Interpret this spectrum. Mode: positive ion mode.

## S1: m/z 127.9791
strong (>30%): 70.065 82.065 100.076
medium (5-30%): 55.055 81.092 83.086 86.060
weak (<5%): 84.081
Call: No annotation. Retention time: 6.2 min.

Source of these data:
Mass spectrometer: Q Exactive
Run type: blank
Project: BAAT knockout mouse metabolome
Repository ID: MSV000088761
